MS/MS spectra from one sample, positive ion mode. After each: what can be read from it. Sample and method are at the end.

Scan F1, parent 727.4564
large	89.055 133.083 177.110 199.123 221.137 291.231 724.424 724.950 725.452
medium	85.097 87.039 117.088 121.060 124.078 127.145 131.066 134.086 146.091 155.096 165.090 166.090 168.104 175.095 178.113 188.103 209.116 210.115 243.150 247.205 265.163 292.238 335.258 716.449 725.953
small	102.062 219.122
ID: Tentative composition C37H68NaO12+. The call may need more than this one scan. Retention time: 276 s.

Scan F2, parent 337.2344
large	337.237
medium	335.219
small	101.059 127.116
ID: Tentative composition C18H34NaO4+. A better scan would help confirm this. Retention time: 266 s.

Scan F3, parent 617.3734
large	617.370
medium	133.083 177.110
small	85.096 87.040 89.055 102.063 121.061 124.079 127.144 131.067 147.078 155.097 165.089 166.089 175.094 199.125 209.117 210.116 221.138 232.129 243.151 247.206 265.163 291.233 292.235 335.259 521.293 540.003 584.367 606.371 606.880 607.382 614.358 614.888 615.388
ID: Tentative composition C28H57O14+. A better scan would help confirm this. Retention time: 278 s.

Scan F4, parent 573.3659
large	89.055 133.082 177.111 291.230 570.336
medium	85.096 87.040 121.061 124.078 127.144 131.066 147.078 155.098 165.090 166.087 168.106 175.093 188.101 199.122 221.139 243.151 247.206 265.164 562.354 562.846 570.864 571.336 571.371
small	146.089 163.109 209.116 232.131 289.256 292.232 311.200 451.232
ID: Tentative composition C30H53O10+. A better scan would help confirm this. Retention time: 279 s.

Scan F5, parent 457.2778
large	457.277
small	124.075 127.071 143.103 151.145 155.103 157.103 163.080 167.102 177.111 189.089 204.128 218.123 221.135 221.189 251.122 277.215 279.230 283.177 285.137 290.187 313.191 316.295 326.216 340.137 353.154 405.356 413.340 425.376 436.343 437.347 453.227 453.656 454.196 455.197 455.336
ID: Tentative composition C22H42NaO8+. This ion alone may not settle the call. Retention time: 271 s.

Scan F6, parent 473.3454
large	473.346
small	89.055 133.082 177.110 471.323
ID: Tentative composition C26H49O7+. A better scan would help confirm this. Retention time: 284 s.

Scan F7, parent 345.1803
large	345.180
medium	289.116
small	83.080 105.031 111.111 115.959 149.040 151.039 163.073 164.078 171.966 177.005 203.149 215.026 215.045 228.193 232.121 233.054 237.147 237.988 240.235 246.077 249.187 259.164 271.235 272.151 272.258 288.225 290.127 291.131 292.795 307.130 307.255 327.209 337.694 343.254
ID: Tentative composition C19H25N2O4+. Retention time: 264 s.
Assigned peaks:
- 345.180 C19H25N2O4+ precursor
- 289.116 C15H17N2O4+ (C4H8 lost)
- 246.077 C13H12NO4+ (C6H13N lost)
- 237.147 C14H21O3+
- 233.054 C11H9N2O4+
- 215.045 C11H7N2O3+
- 163.073 C10H11O2+
- 151.039 C8H7O3+

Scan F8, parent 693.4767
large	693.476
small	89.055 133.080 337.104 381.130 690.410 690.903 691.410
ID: Tentative composition C34H70NaO12+. A better scan would help confirm this. Retention time: 280 s.

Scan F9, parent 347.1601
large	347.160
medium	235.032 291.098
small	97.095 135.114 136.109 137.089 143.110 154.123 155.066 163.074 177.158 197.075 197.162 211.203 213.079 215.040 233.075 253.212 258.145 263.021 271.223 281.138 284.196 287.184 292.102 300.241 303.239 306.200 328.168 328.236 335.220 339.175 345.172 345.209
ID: Tentative composition C14H29NaO6P+. A better scan would help confirm this. Retention time: 266 s.

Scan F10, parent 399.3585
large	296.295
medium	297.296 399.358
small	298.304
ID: [M+H]+ of C23H46N2O3; probably pendecamaine, CCCCCCCCCCCCCCCC(=O)NCCC[N+](C)(C)CC(=O)[O-] or a near isomer. Likely class: Carboxylic acids and derivatives. Retention time: 265 s.
Ranked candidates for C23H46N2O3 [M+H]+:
- 80% pendecamaine, CCCCCCCCCCCCCCCC(=O)NCCC[N+](C)(C)CC(=O)[O-]
- 20% other
Assigned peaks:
- 399.358 C23H47N2O3+ precursor
- 296.295 C19H38NO+

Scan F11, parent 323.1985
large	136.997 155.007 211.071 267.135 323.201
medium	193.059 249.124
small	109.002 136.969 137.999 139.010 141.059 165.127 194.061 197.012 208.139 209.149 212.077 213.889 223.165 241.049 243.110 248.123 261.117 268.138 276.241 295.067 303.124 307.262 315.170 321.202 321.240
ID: Tentative composition C15H32O5P+. A better scan would help confirm this. Retention time: 264 s.

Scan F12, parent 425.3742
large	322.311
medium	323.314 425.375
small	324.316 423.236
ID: Tentatively CCCCCCCCC=CCCCCCCCC(=O)NCCC[N+](C)(C)CC(=O)[O-] or a related isomer (C25H48N2O3, [M+H]+). Retention time: 270 s.
Ranked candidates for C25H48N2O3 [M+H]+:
- 69% CCCCCCCCC=CCCCCCCCC(=O)NCCC[N+](C)(C)CC(=O)[O-]
- 31% other
Assigned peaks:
- 425.375 C25H49N2O3+ precursor
- 322.311 C21H40NO+

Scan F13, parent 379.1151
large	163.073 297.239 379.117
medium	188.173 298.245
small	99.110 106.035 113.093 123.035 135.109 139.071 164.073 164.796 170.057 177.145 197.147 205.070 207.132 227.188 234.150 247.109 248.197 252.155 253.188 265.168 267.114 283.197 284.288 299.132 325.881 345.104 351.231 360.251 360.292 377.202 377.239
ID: Tentative composition C20H20NaO6+. Retention time: 270 s.
Assigned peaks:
- 379.117 C20H20NaO6+ precursor
- 205.070 C8H13O6+
- 139.071 C6H12NaO2+

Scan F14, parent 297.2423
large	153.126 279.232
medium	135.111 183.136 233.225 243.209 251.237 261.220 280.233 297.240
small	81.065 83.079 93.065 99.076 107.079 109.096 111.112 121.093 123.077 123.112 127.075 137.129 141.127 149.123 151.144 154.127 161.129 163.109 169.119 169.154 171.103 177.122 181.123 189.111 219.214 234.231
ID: C18H33O3+; most likely C18H32O3 as [M+H]+. No structure assigned. Retention time: 285 s.
Assigned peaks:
- 297.240 C18H33O3+ precursor
- 279.232 C18H31O2+ (H2O lost)
- 261.220 C18H29O+ (2 H2O lost)
- 251.237 C17H31O+ (CH2O2 lost)
- 243.209 C18H27+ (3 H2O lost)
- 233.225 C17H29+ (CH2O2 + H2O lost)
- 183.136 C11H19O2+
- 153.126 C10H17O+
- 141.127 C9H17O+

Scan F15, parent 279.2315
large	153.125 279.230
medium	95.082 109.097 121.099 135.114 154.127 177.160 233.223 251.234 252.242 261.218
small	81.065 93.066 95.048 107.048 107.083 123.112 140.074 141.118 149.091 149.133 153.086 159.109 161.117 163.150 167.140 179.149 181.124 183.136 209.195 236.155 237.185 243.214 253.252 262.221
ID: Composition C18H31O2+; not identified further. A better scan would help confirm this. Retention time: 284 s.

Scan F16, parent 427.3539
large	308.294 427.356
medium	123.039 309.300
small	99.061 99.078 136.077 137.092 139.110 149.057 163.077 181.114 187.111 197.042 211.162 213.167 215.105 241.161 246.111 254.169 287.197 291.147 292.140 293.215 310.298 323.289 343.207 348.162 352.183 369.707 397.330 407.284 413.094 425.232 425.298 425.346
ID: Tentative composition C24H47N2O4+. Retention time: 267 s.
Ranked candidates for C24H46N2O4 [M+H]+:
- 43% CCCCCCCCC=CCCCCCCCC(=O)NCCN(CCO)CC(=O)O
- 57% other
Assigned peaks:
- 427.356 C24H47N2O4+ precursor
- 308.294 C20H38NO+
- 287.197 C14H27N2O4+
- 123.039 C2H7N2O4+

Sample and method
Organism: Homo sapiens
MS platform: maXis
Material: skin
Clinical group: healthy
Study: DrugMetabolism
Keywords: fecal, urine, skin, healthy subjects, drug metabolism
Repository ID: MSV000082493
